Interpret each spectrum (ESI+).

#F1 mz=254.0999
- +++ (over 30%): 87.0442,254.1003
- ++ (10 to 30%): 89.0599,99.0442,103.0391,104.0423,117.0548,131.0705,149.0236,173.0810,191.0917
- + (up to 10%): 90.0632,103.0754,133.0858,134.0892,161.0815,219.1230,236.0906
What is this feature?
Likely formula C10H17NO5 ([M+Na]+, ion C10H17NNaO5+). Class: Carboxylic acids and derivatives. This ion alone may not settle the call. Elutes at 154 s.
Peaks: 254.1003 C10H17NNaO5+ (precursor); 236.0906 C10H15NNaO4+ loss of H2O; 191.0917 C8H15O5+ loss of C2H2NNa; 173.0810 C8H13O4+ loss of C2H4NNaO; 161.0815 C7H13O4+ loss of C3H4NNaO; 149.0236 C8H5O3+; 133.0858 C6H13O3+; 131.0705 C6H11O3+; 117.0548 C5H9O3+; 103.0754 C5H11O2+; 103.0391 C4H7O3+; 99.0442 C5H7O2+; 89.0599 C4H9O2+; 87.0442 C4H7O2+

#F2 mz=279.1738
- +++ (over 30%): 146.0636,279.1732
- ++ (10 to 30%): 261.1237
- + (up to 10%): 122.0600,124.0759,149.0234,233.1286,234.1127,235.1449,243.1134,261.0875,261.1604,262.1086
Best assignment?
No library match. Formula candidates: C12H27N2O3S+ (score 0.70, explains 46%). Top candidate: [M+H]+ of C12H26N2O3S. Elutes at 173 s.

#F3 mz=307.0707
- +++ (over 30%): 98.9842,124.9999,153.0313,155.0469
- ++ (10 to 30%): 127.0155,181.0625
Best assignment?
Likely formula C8H20O8P2 ([M+H]+, ion C8H21O8P2+). Class: Organic phosphoric acids and derivatives. Elutes at 213 s.
Peaks: 181.0625 C6H14O4P+; 155.0469 C4H12O4P+; 153.0313 C4H10O4P+; 127.0155 C2H8O4P+; 124.9999 C2H6O4P+; 98.9842 H4O4P+
Ranked candidates for C8H20O8P2 [M+H]+: CCOP(=O)(O)OCCOP(=O)(OCC)OCC (in silico): 0.10; CCOP(=O)(O)OC(C)OP(=O)(OCC)OCC (in silico): 0.03; something else: 0.87

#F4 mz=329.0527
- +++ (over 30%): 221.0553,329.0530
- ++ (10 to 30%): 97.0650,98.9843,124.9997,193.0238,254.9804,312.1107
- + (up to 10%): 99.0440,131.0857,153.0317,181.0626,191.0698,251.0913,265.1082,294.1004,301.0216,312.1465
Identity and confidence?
Likely formula C8H20O8P2 ([M+Na]+, ion C8H20NaO8P2+). Class: Organic phosphoric acids and derivatives. This ion alone may not settle the call. Elutes at 214 s.
Peaks: 329.0530 C8H20NaO8P2+ (precursor); 301.0216 C6H16NaO8P2+ loss of C2H4; 254.9804 C4H10NaO7P2+ loss of C4H10O; 221.0553 C6H15NaO5P+; 193.0238 C4H11NaO5P+; 181.0626 C6H14O4P+; 153.0317 C4H10O4P+; 99.0440 C5H7O2+; 97.0650 C6H9O+

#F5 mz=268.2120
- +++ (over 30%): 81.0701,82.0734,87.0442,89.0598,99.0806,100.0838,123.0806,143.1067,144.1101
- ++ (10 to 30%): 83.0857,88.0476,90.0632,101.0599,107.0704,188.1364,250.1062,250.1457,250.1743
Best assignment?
Best ion formula, uncertain: C12H30NO5+. The call may need more than this one scan. Elutes at 231 s.

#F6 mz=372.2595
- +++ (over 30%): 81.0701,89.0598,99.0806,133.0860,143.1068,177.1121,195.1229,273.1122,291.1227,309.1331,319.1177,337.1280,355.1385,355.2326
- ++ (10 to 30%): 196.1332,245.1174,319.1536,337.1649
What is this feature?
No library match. Formula: undetermined. Precursor loses NH3 to 355.2326. By mass alone: 143.1068 C8H15O2+, 133.0860 C6H13O3+, 99.0806 C6H11O+, 89.0598 C4H9O2+, 81.0701 C6H9+. Commonly read as 133.0860 (polyethylene glycol unit), 89.0598 (polyethylene glycol unit), though other structures fit. Elutes at 269 s.

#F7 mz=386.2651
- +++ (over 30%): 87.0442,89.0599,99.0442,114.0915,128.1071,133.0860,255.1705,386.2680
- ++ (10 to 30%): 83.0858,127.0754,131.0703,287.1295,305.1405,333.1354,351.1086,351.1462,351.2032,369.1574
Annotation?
Best ion formula, uncertain: C19H36N3O5+. Elutes at 270 s.
Peaks: 386.2680 C19H36N3O5+ (precursor); 255.1705 C13H23N2O3+; 131.0703 C6H11O3+; 128.1071 C7H14NO+; 127.0754 C7H11O2+; 114.0915 C6H12NO+; 99.0442 C5H7O2+; 87.0442 C4H7O2+; 83.0858 C6H11+

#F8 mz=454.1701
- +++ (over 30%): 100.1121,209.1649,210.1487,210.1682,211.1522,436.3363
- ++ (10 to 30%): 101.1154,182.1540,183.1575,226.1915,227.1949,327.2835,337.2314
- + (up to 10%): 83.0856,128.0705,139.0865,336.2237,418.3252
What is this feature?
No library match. Formula: undetermined. By mass alone: 139.0865 C7H11N2O+, 128.0705 C6H10NO2+, 100.1121 C6H14N+, 83.0856 C6H11+. Elutes at 281 s.

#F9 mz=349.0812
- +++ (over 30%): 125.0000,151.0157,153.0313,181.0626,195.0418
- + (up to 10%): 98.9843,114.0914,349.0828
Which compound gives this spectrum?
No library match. Formula: undetermined. Elutes at 289 s.

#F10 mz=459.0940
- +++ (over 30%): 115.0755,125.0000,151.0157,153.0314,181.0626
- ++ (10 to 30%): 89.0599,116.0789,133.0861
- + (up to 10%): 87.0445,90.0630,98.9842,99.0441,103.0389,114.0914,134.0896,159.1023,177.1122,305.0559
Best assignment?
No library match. Formula: undetermined. By mass alone: 133.0861 C6H13O3+, 115.0755 C6H11O2+, 99.0441 C5H7O2+, 89.0599 C4H9O2+. Commonly read as 133.0861 (polyethylene glycol unit), 89.0599 (polyethylene glycol unit), though other structures fit. Elutes at 291 s.

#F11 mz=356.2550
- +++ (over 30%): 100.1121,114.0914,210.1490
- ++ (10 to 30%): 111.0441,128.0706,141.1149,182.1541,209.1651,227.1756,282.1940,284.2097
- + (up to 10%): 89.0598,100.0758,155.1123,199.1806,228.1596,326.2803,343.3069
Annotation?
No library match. Formula candidates: C18H34N3O4+ (score 0.23, explains 83%). By mass alone: 128.0706 C6H10NO2+, 114.0914 C6H12NO+, 111.0441 C6H7O2+, 100.1121 C6H14N+, 100.0758 C5H10NO+, 89.0598 C4H9O2+. Elutes at 312 s.

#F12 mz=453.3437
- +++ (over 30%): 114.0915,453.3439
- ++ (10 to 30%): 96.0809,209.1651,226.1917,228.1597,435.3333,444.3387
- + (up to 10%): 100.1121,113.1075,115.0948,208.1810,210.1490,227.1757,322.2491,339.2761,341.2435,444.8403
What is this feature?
Tentatively O=C1CCCCCNC(=O)CCCCCNC(=O)CCCCCNC(=O)CCCCCN1 (C24H44N4O4, [M+H]+). Elutes at 335 s.
Peaks: 453.3439 C24H45N4O4+ (precursor); 435.3333 C24H43N4O3+ loss of H2O; 341.2435 C18H33N2O4+; 322.2491 C18H32N3O2+; 228.1597 C12H22NO3+; 227.1757 C12H23N2O2+; 226.1917 C12H24N3O+; 210.1490 C12H20NO2+; 209.1651 C12H21N2O+; 114.0915 C6H12NO+; 113.1075 C6H13N2+; 100.1121 C6H14N+; 96.0809 C6H10N+
Ranked candidates for C24H44N4O4 [M+H]+: O=C1CCCCCNC(=O)CCCCCNC(=O)CCCCCNC(=O)CCCCCN1: 0.56; something else: 0.44

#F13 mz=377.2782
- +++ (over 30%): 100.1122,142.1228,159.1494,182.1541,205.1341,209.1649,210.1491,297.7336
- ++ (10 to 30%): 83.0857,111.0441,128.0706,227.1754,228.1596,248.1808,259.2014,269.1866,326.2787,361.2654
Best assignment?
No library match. Formula: undetermined. By mass alone: 159.1494 C8H19N2O+, 142.1228 C8H16NO+, 128.0706 C6H10NO2+, 111.0441 C6H7O2+, 100.1122 C6H14N+, 83.0857 C6H11+. Elutes at 369 s.

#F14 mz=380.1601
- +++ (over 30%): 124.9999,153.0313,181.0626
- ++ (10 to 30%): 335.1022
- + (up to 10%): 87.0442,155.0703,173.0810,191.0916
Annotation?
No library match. Formula: undetermined. Precursor loses C2H7N to 335.1022. By mass alone: 87.0442 C4H7O2+. Elutes at 380 s.

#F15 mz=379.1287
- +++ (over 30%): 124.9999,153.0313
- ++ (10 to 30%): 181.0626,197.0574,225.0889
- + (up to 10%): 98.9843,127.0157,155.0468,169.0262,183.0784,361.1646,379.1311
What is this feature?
[M+H]+ of C12H28O9P2; a weak lead is 2-(2-diethoxyphosphoryloxyethoxy)ethyl diethyl phosphate, CCOP(=O)(OCC)OCCOCCOP(=O)(OCC)OCC or something close to it. Class: Organic phosphoric acids and derivatives. Elutes at 391 s.
Peaks: 379.1311 C12H29O9P2+ (precursor); 225.0889 C8H18O5P+; 197.0574 C6H14O5P+; 183.0784 C6H16O4P+; 181.0626 C6H14O4P+; 169.0262 C4H10O5P+; 155.0468 C4H12O4P+; 153.0313 C4H10O4P+; 127.0157 C2H8O4P+; 124.9999 C2H6O4P+; 98.9843 H4O4P+
Ranked candidates for C12H28O9P2 [M+H]+: 2-(2-diethoxyphosphoryloxyethoxy)ethyl diethyl phosphate, CCOP(=O)(OCC)OCCOCCOP(=O)(OCC)OCC: 0.41; something else: 0.59

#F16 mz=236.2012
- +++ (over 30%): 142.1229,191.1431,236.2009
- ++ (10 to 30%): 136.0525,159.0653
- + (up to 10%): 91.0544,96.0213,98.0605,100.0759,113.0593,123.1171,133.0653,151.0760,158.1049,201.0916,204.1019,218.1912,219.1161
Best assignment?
Best ion formula, uncertain: C15H26NO+. The call may need more than this one scan. Elutes at 409 s.
Peaks: 236.2009 C15H26NO+ (precursor); 218.1912 C15H24N+ loss of H2O; 191.1431 C13H19O+ loss of C2H7N; 142.1229 C8H16NO+ loss of C7H10; 100.0759 C5H10NO+; 98.0605 C5H8NO+

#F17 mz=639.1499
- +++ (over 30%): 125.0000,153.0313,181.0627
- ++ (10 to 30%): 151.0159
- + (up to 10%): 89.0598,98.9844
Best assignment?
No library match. Formula candidates: C21H32N2NaO19+ (score 0.13, explains 94%). Elutes at 420 s.

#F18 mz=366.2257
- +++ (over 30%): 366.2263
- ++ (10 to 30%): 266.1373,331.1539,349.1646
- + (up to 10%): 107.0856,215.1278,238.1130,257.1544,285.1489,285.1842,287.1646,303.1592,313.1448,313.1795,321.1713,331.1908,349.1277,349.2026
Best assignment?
Composition C18H33NNaO5+; not identified further. This ion alone may not settle the call. Elutes at 431 s.

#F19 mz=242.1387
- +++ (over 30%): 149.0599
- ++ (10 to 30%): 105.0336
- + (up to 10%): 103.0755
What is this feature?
Tentatively 2-(2-methoxyethoxy)ethyl benzoate, COCCOCCOC(=O)c1ccccc1 (C12H16O4, [M+NH4]+). Class: Benzene and substituted derivatives. Elutes at 456 s.
Peaks: 149.0599 C9H9O2+ loss of C3H11NO2; 105.0336 C7H5O+
Ranked candidates for C12H16O4 [M+NH4]+: 2-(2-methoxyethoxy)ethyl benzoate, COCCOCCOC(=O)c1ccccc1: 0.69; something else: 0.31

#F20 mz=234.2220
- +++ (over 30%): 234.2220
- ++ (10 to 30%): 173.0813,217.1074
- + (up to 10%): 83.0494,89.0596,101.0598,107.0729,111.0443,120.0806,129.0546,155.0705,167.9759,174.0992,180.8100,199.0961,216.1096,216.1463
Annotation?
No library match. Formula: undetermined. Elutes at 545 s.

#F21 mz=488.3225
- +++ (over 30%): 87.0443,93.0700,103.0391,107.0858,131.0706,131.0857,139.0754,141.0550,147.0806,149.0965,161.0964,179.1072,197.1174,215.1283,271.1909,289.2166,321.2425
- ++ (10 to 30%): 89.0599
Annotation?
Best ion formula, uncertain: C25H46NO8+. Elutes at 555 s.
Peaks: 321.2425 C20H33O3+; 271.1909 C15H27O4+; 215.1283 C11H19O4+; 197.1174 C11H17O3+; 179.1072 C11H15O2+; 161.0964 C11H13O+; 149.0965 C10H13O+; 147.0806 C10H11O+; 141.0550 C7H9O3+; 139.0754 C8H11O2+; 131.0857 C10H11+; 131.0706 C6H11O3+; 107.0858 C8H11+; 103.0391 C4H7O3+; 93.0700 C7H9+; 89.0599 C4H9O2+; 87.0443 C4H7O2+

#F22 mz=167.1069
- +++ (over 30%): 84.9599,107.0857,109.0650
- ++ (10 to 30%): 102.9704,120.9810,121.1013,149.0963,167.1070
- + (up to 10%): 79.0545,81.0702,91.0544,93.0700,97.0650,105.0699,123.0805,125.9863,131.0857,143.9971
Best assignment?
Likely formula C10H14O2 ([M+H]+, ion C10H15O2+). Elutes at 557 s.

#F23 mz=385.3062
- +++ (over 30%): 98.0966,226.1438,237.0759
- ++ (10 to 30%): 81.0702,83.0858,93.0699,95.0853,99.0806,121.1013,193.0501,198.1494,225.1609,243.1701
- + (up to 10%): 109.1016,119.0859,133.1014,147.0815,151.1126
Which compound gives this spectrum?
Best ion formula, uncertain: C21H41N2O4+. This scan alone may not settle the call. Elutes at 568 s.
Peaks: 243.1701 C12H23N2O3+; 226.1438 C12H20NO3+; 225.1609 C12H21N2O2+; 198.1494 C11H20NO2+; 151.1126 C10H15O+; 147.0815 C10H11O+; 133.1014 C10H13+; 121.1013 C9H13+; 119.0859 C9H11+; 109.1016 C8H13+; 99.0806 C6H11O+; 98.0966 C6H12N+; 95.0853 C7H11+; 93.0699 C7H9+; 83.0858 C6H11+; 81.0702 C6H9+

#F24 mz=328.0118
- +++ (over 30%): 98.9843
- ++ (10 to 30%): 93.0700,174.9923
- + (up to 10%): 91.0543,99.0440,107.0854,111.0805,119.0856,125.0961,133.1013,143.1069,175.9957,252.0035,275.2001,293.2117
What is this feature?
Best ion formula, uncertain: C9H19Cl3O4P+. The selected precursor is its M+1 isotope peak. Elutes at 570 s.

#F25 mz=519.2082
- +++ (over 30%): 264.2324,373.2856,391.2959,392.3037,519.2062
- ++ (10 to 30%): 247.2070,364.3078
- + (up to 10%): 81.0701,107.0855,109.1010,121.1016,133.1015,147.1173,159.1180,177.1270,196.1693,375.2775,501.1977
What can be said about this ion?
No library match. Formula: undetermined. By mass alone: 147.1173 C11H15+, 133.1015 C10H13+, 121.1016 C9H13+, 109.1010 C8H13+, 107.0855 C8H11+, 81.0701 C6H9+. Elutes at 589 s.

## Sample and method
Source given for the study: environmental samples
Instrument: Q Exactive
Material: reef water dissolved organic matter
Setting: coral reef
Project: Moorea2021 Diel PearlJam Recharge
Repository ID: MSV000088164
